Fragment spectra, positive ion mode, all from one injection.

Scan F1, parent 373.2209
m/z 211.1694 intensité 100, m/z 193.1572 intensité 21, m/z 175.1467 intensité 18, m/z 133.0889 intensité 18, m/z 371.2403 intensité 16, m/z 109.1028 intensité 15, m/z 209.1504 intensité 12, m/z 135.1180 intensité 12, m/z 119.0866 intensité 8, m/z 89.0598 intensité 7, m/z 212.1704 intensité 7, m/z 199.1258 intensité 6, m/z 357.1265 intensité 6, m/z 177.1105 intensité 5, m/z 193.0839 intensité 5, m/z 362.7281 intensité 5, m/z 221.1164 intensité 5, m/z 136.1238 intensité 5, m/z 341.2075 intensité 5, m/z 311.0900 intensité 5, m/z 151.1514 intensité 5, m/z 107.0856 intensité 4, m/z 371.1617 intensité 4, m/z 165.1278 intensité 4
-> C19H33O7+; most likely C19H32O7 as [M+H]+. No structure assigned. A better scan would help confirm this. Estimated probability 0.84. RT = 197 s.
Fragment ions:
- 211.1694: C13H23O2+ (C6H10O5 lost)
- 165.1278: C11H17O+
- 135.1180: C10H15+
- 119.0866: C9H11+
- 107.0856: C8H11+
- 89.0598: C4H9O2+

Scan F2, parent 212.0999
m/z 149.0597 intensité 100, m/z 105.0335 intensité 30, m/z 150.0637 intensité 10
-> Likely 2-(2-Hydroxyethoxy)ethyl benzoate, O=C(OCCOCCO)c1ccccc1 (C11H14O4, [M+H]+). Class: Benzene and substituted derivatives. The selected precursor is its M+1 isotope peak. Estimated probability 0.77. RT = 203 s

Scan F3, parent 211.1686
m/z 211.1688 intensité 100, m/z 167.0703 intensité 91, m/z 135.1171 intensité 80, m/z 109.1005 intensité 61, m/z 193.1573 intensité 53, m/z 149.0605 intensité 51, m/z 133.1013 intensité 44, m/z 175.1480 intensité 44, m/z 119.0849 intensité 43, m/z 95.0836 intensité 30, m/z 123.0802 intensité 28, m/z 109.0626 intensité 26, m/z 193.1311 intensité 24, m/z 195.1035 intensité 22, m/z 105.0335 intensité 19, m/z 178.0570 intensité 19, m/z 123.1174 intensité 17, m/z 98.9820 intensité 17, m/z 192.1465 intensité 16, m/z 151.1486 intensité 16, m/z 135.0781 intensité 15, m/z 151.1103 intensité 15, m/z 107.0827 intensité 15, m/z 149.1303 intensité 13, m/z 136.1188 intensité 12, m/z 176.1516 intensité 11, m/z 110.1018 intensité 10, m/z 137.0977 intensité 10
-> Composition C13H23O2+; not identified further. A better scan would help confirm this. RT = 194 s

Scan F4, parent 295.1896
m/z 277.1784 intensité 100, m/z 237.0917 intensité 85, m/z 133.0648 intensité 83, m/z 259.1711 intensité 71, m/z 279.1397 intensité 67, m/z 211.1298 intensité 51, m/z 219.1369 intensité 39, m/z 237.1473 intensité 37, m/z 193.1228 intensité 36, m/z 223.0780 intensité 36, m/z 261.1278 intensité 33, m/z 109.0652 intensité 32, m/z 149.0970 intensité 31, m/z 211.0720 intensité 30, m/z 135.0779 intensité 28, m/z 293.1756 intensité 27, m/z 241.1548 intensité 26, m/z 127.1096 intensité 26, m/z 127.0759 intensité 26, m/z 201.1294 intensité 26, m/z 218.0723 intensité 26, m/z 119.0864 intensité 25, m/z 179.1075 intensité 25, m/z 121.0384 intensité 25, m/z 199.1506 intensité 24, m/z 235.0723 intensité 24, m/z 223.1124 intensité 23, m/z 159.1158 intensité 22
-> Composition C17H27O4+; not identified further. RT = 200 s

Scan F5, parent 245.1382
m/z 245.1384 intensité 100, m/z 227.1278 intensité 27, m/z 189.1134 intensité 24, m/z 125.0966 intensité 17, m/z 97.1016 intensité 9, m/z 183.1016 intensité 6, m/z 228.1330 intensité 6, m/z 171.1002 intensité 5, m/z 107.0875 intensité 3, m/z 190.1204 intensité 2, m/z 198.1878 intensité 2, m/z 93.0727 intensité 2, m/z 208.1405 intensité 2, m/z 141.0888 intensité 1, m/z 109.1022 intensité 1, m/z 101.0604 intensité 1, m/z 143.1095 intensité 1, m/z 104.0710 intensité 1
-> Composition C12H21O5+; not identified further. Estimated probability 0.96. RT = 186 s.
Fragment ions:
- 245.1384: C12H21O5+ (precursor)
- 227.1278: C12H19O4+ (H2O lost)
- 189.1134: C9H17O4+ (C3H4O lost)
- 183.1016: C10H15O3+ (C2H6O2 lost)
- 125.0966: C8H13O+ (C4H8O4 lost)
- 109.1022: C8H13+ (C4H8O5 lost)
- 101.0604: C5H9O2+ (C7H12O3 lost)
- 97.1016: C7H13+ (C5H8O5 lost)

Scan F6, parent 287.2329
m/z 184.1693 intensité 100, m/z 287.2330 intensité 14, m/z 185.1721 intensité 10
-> Likely carboxymethyl-dimethyl-[3-(octanoylamino)propyl]azanium, CCCCCCCC(=O)NCCC[N+](C)(C)CC(=O)[O-] (C15H30N2O3, [M+H]+). Estimated probability 0.82. RT = 201 s.
Fragment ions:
- 287.2330: C15H31N2O3+ (precursor)
- 184.1693: C11H22NO+ (*CCCNC(=O)CCCCCCC)
Structure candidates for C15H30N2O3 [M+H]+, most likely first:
- carboxymethyl-dimethyl-[3-(octanoylamino)propyl]azanium, CCCCCCCC(=O)NCCC[N+](C)(C)CC(=O)[O-] (0.82)
- not listed (0.18)

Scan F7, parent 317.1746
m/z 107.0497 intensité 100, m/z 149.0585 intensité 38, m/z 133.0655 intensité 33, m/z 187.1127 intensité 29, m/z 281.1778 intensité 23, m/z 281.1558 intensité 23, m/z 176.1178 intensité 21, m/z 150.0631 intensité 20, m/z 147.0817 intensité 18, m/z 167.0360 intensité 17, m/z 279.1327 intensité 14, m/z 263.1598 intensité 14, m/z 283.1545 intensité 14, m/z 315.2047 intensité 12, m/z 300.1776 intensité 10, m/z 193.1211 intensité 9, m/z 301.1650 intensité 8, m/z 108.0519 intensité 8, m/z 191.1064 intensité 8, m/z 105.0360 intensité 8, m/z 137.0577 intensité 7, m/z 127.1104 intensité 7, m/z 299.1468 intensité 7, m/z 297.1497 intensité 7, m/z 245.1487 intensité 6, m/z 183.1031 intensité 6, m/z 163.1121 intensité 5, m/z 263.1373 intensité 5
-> C19H25O4+; most likely C19H24O4 as [M+H]+. No structure assigned. Estimated probability 0.80. RT = 199 s.
Fragment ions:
- 281.1558: C19H21O2+ (2 H2O lost)
- 193.1211: C12H17O2+ (C7H8O2 lost)
- 191.1064: C12H15O2+ (C7H10O2 lost)
- 187.1127: C13H15O+ (C6H10O3 lost)
- 183.1031: C10H15O3+ (C9H10O lost)
- 163.1121: C11H15O+ (C8H10O3 lost)
- 147.0817: C10H11O+ (C9H14O3 lost)
- 133.0655: C9H9O+ (C10H16O3 lost)
- 107.0497: C7H7O+

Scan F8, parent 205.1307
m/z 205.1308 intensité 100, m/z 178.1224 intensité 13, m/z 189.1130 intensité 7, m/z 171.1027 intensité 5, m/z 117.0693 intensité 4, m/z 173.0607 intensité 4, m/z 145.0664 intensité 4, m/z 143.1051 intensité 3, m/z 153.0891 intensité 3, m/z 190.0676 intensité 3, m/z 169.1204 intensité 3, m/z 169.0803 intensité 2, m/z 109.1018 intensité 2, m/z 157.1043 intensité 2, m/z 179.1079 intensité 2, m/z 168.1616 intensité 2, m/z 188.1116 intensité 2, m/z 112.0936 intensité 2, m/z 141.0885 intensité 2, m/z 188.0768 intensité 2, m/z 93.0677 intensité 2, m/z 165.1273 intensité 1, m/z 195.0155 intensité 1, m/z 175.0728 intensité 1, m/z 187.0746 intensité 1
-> Ion formula probably C10H18N2NaO+. A better scan would help confirm this. RT = 197 s

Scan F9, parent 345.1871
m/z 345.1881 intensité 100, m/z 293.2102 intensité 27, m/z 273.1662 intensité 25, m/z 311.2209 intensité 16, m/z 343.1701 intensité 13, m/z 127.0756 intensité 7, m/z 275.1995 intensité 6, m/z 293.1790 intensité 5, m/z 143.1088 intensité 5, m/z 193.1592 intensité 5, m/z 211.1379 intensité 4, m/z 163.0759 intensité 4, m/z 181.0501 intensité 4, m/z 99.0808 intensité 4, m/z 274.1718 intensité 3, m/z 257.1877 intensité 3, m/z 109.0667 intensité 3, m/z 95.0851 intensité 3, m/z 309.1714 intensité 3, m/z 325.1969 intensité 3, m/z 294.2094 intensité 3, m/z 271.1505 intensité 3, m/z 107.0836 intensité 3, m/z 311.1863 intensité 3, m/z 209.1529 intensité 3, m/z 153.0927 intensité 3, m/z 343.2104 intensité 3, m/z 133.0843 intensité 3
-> Composition C15H30NaO7+; not identified further. A better scan would help confirm this. RT = 209 s

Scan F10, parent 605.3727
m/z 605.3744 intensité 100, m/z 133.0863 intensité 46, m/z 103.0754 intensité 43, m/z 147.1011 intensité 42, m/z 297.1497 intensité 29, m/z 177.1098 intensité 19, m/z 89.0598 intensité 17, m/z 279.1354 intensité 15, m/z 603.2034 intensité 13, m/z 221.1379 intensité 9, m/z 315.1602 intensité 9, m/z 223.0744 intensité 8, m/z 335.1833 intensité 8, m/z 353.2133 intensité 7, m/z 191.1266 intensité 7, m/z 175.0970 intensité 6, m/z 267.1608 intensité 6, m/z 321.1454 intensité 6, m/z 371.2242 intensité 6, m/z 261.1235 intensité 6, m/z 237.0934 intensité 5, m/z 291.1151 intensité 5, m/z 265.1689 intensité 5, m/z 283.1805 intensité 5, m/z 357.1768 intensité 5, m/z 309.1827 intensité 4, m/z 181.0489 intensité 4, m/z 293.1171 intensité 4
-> C27H57O14+; most likely C27H56O14 as [M+H]+. No structure assigned. Estimated probability 0.90. RT = 200 s.
Fragment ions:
- 605.3744: C27H57O14+ (precursor)
- 357.1768: C14H29O10+
- 315.1602: C19H23O4+
- 297.1497: C19H21O3+
- 293.1171: C19H17O3+
- 267.1608: C15H23O4+
- 223.0744: C15H11O2+
- 221.1379: C10H21O5+
- 191.1266: C9H19O4+
- 181.0489: C9H9O4+
- 175.0970: C8H15O4+
- 147.1011: C7H15O3+
- 133.0863: C6H13O3+
- 103.0754: C5H11O2+
- 89.0598: C4H9O2+
Structure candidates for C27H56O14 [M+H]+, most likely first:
- COCCOCCOCCOCCOCCOCCOCCOCCOCCOCCOCCOCCOCCO (0.47)
- not listed (0.53)

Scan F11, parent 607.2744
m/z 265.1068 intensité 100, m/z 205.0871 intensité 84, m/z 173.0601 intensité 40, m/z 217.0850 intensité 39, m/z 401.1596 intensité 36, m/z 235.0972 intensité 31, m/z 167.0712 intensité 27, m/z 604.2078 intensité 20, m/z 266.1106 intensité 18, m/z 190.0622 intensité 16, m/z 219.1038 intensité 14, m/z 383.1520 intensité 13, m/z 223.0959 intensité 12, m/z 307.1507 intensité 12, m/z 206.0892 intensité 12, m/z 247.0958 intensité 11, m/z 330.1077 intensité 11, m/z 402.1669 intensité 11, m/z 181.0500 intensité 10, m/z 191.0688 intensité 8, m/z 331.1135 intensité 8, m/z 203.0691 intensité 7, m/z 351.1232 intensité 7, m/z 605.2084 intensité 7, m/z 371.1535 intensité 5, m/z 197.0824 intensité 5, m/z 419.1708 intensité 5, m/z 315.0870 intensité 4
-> C31H43O12+; most likely C31H42O12 as [M+H]+. No structure assigned. Estimated probability 0.77. RT = 193 s.
Fragment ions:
- 419.1708: C22H27O8+ (C9H16O4 lost)
- 402.1669: C22H26O7+•
- 401.1596: C22H25O7+
- 383.1520: C22H23O6+
- 371.1535: C14H27O11+
- 331.1135: C25H15O+
- 330.1077: C18H18O6+•
- 315.0870: C17H15O6+
- 307.1507: C24H19+
- 265.1068: C14H17O5+
- 247.0958: C14H15O4+
- 235.0972: C13H15O4+
- 223.0959: C12H15O4+
- 217.0850: C13H13O3+
- 205.0871: C12H13O3+
- 203.0691: C12H11O3+
- 197.0824: C10H13O4+
- 190.0622: C11H10O3+•
- 181.0500: C9H9O4+
- 173.0601: C11H9O2+
- 167.0712: C9H11O3+

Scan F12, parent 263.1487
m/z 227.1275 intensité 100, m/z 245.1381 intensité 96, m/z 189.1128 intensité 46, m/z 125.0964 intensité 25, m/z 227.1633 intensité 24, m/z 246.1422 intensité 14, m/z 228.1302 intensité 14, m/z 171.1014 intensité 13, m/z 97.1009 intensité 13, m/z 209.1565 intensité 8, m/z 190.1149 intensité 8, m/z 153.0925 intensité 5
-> A weak lead: MG 9:1;O2, C12H22O6, [M+H]+. Estimated probability 0.51. RT = 186 s.
Fragment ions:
- 245.1381: C12H21O5+ (H2O lost)
- 227.1275: C12H19O4+ (2 H2O lost)
- 189.1128: C9H17O4+ (C3H6O2 lost)
- 171.1014: C9H15O3+ (C3H8O3 lost)
- 125.0964: C8H13O+ (C4H10O5 lost)
- 97.1009: C7H13+ (C5H10O6 lost)

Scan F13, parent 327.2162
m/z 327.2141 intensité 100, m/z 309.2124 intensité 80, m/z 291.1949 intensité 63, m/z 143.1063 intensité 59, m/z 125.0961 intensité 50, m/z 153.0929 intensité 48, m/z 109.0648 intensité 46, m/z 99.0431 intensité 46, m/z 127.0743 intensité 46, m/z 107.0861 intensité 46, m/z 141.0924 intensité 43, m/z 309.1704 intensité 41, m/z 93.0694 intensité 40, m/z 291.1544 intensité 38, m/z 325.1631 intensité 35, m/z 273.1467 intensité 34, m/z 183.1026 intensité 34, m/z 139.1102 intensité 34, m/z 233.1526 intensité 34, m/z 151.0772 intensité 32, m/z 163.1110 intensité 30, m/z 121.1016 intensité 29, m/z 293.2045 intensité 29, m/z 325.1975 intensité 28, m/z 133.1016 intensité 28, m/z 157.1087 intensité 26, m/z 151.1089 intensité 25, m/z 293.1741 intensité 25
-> Ion formula probably C18H31O5+. RT = 211 s

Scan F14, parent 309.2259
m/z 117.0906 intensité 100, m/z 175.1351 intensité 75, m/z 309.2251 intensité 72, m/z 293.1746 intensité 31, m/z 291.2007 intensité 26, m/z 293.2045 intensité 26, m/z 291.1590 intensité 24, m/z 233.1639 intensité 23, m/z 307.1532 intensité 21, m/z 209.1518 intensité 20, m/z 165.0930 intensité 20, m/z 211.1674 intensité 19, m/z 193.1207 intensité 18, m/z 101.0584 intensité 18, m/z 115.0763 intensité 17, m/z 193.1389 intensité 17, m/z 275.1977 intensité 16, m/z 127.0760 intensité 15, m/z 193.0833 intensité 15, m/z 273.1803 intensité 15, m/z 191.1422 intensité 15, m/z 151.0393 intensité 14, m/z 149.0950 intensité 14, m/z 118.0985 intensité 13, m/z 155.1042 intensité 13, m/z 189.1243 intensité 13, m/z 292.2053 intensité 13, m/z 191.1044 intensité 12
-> Composition C15H33O6+; not identified further. A better scan would help confirm this. RT = 207 s

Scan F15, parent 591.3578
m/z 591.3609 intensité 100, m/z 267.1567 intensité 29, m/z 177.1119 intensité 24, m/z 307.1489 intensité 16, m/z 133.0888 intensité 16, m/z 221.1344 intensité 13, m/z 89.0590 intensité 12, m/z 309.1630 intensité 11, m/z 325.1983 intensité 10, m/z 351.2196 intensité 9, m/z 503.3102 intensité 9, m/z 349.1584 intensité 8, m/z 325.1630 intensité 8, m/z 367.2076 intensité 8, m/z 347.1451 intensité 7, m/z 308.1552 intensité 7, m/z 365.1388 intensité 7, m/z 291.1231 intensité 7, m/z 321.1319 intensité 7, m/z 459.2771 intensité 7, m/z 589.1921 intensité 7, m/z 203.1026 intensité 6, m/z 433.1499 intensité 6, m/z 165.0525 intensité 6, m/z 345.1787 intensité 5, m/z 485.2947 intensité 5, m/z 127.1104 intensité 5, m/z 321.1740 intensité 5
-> Ion formula probably C26H55O14+. RT = 185 s

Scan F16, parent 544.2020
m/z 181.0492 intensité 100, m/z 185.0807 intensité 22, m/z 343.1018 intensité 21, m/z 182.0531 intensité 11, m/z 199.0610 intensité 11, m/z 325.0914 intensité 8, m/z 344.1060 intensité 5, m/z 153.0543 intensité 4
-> Tentatively COc1cc(C(=O)OCC2OC(Oc3cc(OC)c(OC)c(OC)c3)C(O)C(O)C2O)cc(OC)c1O or a related isomer (C24H30O13, [M+NH4]+). Class: Tannins. Estimated probability 0.53. RT = 204 s.
Fragment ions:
- 343.1018: C15H19O9+
- 325.0914: C15H17O8+
- 199.0610: C9H11O5+
- 185.0807: C9H13O4+
- 181.0492: C9H9O4+
- 153.0543: C8H9O3+
Structure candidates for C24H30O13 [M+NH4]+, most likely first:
- COc1cc(C(=O)OCC2OC(Oc3cc(OC)c(OC)c(OC)c3)C(O)C(O)C2O)cc(OC)c1O (0.38)
- not listed (0.62)

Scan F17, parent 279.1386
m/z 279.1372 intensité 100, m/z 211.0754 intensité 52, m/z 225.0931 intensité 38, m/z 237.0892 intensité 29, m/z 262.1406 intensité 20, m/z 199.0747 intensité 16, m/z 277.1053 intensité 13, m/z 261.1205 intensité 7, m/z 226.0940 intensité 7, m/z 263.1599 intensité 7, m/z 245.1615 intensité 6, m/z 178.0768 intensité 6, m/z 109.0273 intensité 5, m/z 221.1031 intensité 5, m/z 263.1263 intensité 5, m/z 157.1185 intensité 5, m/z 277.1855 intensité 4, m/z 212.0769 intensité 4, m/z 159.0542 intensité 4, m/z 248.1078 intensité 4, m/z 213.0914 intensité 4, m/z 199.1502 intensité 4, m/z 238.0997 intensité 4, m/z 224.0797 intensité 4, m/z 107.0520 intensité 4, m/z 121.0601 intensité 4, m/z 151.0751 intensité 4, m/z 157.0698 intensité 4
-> Ion formula probably C19H19O2+. RT = 215 s

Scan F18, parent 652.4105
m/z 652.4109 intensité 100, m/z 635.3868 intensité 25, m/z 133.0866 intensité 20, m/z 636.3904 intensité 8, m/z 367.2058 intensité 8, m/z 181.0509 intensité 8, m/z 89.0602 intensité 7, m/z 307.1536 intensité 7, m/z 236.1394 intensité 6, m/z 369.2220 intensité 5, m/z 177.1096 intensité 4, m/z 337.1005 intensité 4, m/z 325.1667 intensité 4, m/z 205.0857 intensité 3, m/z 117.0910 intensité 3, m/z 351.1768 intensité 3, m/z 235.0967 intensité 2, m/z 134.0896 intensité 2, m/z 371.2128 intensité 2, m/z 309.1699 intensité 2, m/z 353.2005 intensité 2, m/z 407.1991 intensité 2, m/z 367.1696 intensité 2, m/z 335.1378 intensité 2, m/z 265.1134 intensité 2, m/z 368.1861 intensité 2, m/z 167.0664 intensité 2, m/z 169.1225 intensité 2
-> [M+NH4]+ of C28H58O15; best candidate, uncertain: HO-PEG14-OH, OCCOCCOCCOCCOCCOCCOCCOCCOCCOCCOCCOCCOCCOCCO. Estimated probability 0.60. RT = 189 s.
Fragment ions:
- 652.4109: C28H62NO15+ (precursor)
- 635.3868: C28H59O15+ (NH3 lost)
- 325.1667: C17H25O6+
- 309.1699: C17H25O5+
- 307.1536: C17H23O5+
- 236.1394: C14H20O3+•
- 235.0967: C13H15O4+
- 205.0857: C12H13O3+
- 181.0509: C9H9O4+
- 169.1225: C10H17O2+
- 133.0866: C6H13O3+
- 117.0910: C6H13O2+
- 89.0602: C4H9O2+
Structure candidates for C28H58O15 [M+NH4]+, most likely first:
- HO-PEG14-OH, OCCOCCOCCOCCOCCOCCOCCOCCOCCOCCOCCOCCOCCOCCO (0.60)
- not listed (0.40)

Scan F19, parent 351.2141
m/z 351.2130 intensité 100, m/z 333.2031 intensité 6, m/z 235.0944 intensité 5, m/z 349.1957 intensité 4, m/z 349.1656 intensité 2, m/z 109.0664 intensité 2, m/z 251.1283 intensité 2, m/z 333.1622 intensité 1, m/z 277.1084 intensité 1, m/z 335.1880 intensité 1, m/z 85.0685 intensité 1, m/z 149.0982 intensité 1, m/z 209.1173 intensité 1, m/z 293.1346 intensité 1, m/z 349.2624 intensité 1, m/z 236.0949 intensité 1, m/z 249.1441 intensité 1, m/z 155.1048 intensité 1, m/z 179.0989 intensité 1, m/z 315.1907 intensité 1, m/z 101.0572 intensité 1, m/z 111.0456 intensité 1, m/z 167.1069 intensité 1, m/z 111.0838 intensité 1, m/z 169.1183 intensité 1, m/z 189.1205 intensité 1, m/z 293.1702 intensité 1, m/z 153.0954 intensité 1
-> Losses from the precursor: H2O to 333.2031. Tentative formulas, best first: C15H31N2O7+ (score 0.14, explains 48%). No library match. RT = 212 s

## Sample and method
Study organism: Homo sapiens
MS platform: maXis
Preparation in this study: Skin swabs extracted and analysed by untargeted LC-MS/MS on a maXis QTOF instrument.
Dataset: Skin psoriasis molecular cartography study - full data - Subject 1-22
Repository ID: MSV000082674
